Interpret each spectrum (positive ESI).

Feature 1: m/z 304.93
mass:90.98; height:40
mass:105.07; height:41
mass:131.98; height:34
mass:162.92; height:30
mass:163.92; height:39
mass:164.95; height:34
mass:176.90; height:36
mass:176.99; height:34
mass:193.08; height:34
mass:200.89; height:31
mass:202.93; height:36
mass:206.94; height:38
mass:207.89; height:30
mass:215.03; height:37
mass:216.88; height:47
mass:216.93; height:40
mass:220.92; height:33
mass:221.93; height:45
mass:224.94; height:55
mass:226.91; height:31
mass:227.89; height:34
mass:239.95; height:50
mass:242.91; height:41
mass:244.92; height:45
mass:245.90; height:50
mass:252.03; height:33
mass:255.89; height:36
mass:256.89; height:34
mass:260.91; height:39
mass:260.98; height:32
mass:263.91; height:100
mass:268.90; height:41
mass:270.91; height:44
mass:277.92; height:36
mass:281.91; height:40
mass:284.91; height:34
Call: Likely inorganic or metal-containing ion. Eluted at 13.8 min.

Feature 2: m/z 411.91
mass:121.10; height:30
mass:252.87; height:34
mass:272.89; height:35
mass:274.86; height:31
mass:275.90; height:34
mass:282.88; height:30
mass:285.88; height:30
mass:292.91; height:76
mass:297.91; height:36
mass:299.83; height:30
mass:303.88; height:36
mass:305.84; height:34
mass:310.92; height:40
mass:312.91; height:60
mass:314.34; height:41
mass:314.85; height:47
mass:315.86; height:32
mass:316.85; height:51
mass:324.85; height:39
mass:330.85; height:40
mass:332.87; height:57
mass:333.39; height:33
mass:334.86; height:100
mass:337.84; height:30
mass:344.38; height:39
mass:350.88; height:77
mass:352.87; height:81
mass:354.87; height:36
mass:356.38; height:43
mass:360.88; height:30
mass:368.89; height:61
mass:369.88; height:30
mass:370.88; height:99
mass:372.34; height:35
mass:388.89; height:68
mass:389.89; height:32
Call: Likely inorganic or metal-containing ion. Eluted at 13.8 min.

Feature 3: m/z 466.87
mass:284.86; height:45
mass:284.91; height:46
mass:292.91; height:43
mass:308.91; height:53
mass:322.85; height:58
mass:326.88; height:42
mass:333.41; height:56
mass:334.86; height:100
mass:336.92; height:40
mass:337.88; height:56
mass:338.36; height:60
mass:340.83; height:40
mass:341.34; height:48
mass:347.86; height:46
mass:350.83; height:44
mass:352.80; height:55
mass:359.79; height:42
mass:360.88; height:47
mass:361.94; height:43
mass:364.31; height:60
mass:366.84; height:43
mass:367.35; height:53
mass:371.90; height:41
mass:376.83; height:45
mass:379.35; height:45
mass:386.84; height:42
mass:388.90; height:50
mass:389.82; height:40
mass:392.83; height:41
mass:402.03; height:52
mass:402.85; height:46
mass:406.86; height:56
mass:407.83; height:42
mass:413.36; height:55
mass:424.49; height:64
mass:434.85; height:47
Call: Likely inorganic or metal-containing ion. Eluted at 13.7 min.

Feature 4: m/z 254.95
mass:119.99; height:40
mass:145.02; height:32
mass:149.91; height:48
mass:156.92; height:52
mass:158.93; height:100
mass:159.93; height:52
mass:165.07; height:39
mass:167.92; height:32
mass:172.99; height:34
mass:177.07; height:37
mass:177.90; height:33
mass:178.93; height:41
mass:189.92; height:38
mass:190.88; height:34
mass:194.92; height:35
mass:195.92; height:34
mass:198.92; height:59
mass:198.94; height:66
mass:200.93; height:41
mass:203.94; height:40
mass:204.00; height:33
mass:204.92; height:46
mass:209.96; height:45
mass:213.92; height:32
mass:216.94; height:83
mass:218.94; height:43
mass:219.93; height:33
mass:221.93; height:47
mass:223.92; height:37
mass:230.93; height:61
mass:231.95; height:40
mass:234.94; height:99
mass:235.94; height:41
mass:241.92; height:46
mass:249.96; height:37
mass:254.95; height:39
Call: Likely inorganic or metal-containing ion. Eluted at 13.8 min.

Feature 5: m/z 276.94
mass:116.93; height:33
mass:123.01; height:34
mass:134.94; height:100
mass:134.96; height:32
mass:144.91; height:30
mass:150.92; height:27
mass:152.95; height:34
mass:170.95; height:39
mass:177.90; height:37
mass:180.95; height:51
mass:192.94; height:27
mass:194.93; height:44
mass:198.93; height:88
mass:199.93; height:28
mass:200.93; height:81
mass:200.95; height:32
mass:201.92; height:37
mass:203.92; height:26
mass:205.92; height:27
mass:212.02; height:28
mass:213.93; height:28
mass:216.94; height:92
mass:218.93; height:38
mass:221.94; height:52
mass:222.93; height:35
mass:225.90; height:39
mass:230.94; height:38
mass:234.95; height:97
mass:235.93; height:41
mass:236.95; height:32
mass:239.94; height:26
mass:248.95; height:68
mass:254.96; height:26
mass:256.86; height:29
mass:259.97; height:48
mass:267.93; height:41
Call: Likely inorganic or metal-containing ion. Eluted at 13.7 min.

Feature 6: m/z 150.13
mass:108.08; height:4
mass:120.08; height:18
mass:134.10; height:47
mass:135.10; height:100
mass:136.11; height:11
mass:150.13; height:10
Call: Composition C10H16N+; not identified further. A better scan would help confirm this. Eluted at 13.8 min.

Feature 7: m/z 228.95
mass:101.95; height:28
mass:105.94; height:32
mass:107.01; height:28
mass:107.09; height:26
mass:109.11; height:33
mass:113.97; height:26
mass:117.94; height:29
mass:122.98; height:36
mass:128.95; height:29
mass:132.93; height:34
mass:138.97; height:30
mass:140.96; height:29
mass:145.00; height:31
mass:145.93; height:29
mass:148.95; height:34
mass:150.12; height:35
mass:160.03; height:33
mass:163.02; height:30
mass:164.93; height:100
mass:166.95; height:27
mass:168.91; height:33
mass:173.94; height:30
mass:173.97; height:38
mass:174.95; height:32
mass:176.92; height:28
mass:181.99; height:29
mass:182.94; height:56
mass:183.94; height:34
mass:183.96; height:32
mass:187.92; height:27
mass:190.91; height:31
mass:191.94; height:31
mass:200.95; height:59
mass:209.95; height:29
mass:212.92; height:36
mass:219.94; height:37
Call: Likely inorganic or metal-containing ion. Eluted at 13.8 min.

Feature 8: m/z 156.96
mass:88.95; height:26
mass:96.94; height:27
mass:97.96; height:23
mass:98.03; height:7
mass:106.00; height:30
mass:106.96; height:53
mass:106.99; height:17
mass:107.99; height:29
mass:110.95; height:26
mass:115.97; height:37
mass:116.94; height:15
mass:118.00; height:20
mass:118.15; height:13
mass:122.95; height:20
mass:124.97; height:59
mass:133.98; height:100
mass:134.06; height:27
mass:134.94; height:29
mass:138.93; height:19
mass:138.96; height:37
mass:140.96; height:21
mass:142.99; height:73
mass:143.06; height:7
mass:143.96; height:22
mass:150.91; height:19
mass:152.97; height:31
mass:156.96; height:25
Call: Likely inorganic or metal-containing ion. Eluted at 13.7 min.

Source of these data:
Organism: Homo sapiens
Acquired on: maXis
Preparation in this study: Sputum extracted sequentially with ethyl acetate then methanol, dried, redissolved in methanol. Bruker maXis qTOF, water/acetonitrile gradient with 0.1% formic acid, positive mode data-dependent MS/MS.
Run details: method: maXis qTOF, positive mode; clinical group: cystic fibrosis; material: sputum; extract: ethyl acetate then methanol
Study: 4y longitudinal
